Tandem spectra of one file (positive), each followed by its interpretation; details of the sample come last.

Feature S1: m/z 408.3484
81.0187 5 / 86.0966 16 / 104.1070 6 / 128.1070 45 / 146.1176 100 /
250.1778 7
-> C25H46NO3+; most likely C25H45NO3 as [M+H]+. No structure assigned. Class: Fatty Acyls. RT = 19.4 min.
Peaks:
m/z 146.1176 C7H16NO2+
m/z 128.1070 C7H14NO+
m/z 104.1070 C5H14NO+
m/z 86.0966 C5H12N+
Chance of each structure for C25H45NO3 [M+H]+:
CCCCCC=CCC=CCCCCCCCC(=O)OCCCCCNC(C)=O (in silico) (11%)
other (89%)

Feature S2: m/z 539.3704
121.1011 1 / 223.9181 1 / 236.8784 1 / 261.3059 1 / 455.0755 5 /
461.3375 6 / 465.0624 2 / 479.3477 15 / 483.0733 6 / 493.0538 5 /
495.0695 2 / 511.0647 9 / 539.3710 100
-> C32H52NaO5+; most likely C32H52O5 as [M+Na]+. No structure assigned. RT = 19.4 min

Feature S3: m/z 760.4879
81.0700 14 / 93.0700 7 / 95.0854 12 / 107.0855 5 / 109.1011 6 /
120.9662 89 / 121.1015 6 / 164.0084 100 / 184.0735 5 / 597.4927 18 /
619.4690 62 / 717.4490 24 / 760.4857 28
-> Tentative composition C41H72NNaO8P+. RT = 19.5 min.
Peaks:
m/z 760.4857 precursor
m/z 717.4490 C39H67NaO8P+ loss of C2H5N
m/z 619.4690 C39H64NaO4+
m/z 164.0084 C2H8NNaO4P+
m/z 121.1015 C9H13+
m/z 109.1011 C8H13+
m/z 107.0855 C8H11+
m/z 95.0854 C7H11+
m/z 93.0700 C7H9+
m/z 81.0700 C6H9+

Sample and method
Source: Fusarium culmorum
MS platform: Q-Exactive
Preparation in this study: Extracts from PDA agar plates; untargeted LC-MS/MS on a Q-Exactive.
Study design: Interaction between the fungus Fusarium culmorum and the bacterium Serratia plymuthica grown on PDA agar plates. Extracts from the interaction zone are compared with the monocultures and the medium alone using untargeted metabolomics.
Treatment: monoculture
Medium: PDA agar
Dataset: Fusarium - Serratia Interaction
